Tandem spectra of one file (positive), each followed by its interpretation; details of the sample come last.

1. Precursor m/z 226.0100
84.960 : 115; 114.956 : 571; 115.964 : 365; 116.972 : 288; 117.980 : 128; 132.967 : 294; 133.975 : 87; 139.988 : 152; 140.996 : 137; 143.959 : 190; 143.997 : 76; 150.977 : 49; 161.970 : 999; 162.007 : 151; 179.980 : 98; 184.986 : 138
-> Reads as inorganic or metal-containing ion. Elutes at 1046 s.

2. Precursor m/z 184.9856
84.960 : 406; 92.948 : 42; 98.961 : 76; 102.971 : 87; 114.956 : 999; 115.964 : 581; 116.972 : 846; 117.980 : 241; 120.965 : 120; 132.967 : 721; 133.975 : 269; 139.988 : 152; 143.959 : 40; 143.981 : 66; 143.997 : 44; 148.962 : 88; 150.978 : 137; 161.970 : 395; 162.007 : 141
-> Reads as inorganic or metal-containing ion. Elutes at 1048 s.

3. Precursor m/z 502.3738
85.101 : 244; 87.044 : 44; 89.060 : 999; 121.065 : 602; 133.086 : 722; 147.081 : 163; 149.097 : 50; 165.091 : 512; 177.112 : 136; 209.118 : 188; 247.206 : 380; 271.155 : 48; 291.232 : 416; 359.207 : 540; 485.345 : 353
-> [M+NH4]+ of C27H48O7; a weak lead is CCCCCCCCCc1ccc(OCCOCCOCCOCCOCCOCCO)cc1 or something close to it. Class: Benzene and substituted derivatives. Elutes at 1049 s.
Candidates for C27H48O7 [M+NH4]+, with the chance of each: CCCCCCC(C)(C)c1ccc(OCCOCCOCCOCCOCCOCCO)cc1, p=21% | CCCCCCCCCc1ccc(OCCOCCOCCOCCOCCOCCO)cc1, p=14% | other, p=65%
Assigned peaks: 485.345: C27H49O7+ | 359.207: C18H31O7+ | 271.155: C14H23O5+ | 247.206: C17H27O+ | 209.118: C12H17O3+ | 165.091: C10H13O2+ | 149.097: C10H13O+ | 147.081: C10H11O+ | 121.065: C8H9O+ | 87.044: C4H7O2+ | 85.101: C6H13+

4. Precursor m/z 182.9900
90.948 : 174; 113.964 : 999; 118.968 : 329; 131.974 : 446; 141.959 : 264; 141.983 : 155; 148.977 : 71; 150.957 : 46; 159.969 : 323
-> Reads as inorganic or metal-containing ion. Elutes at 1049 s.

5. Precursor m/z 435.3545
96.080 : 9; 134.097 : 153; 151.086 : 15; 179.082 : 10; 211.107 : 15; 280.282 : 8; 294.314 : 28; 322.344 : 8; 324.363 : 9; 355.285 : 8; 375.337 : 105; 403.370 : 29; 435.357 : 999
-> Fragments with one fitting formula: 134.097 C9H12N+, 96.080 C6H10N+. Formula: undetermined. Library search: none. Elutes at 1050 s.

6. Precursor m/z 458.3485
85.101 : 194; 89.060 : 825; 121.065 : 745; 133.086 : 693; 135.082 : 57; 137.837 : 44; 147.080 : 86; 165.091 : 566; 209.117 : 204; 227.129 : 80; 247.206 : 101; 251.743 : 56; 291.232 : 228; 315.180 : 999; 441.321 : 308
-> [M+NH4]+ of C25H44O6; a weak lead is CCCCCCCCCc1ccc(OCCOCCOCCOCCOCCO)cc1 or something close to it. Class: Benzene and substituted derivatives. Elutes at 1052 s.
Candidates for C25H44O6 [M+NH4]+, with the chance of each: CCCCCCC(C)(C)c1ccc(OCCOCCOCCOCCOCCO)cc1, p=28% | CCCCCCCCCc1ccc(OCCOCCOCCOCCOCCO)cc1, p=14% | other, p=58%
Assigned peaks: 441.321: C25H45O6+ | 315.180: C16H27O6+ | 247.206: C17H27O+ | 227.129: C12H19O4+ | 209.117: C12H17O3+ | 165.091: C10H13O2+ | 147.080: C10H11O+ | 121.065: C8H9O+ | 85.101: C6H13+

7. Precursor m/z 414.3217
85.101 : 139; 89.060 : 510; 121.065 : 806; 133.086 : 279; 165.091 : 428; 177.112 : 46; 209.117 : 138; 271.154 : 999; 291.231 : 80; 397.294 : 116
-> C23H44NO5+; most likely C23H40O5 as [M+NH4]+. No structure assigned. Elutes at 1053 s.
Candidates for C23H40O5 [M+NH4]+, with the chance of each: CCCCCCC(C)(C)c1ccc(OCCOCCOCCOCCO)cc1, p=30% | other, p=70%
Assigned peaks: 397.294: C23H41O5+ | 271.154: C14H23O5+ | 209.117: C12H17O3+ | 165.091: C10H13O2+ | 121.065: C8H9O+ | 85.101: C6H13+

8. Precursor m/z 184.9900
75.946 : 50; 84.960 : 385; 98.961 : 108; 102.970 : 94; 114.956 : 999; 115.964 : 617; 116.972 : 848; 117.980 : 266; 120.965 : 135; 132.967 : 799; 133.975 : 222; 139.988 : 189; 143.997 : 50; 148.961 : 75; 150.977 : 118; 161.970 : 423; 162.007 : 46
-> Reads as inorganic or metal-containing ion. Elutes at 1055 s.

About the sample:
Source: Serratia plymuthica
MS platform: Q-Exactive
Preparation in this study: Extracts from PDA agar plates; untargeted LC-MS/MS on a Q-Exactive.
Medium: PDA agar
Treatment: monoculture
Study: Fusarium - Serratia Interaction
Keywords: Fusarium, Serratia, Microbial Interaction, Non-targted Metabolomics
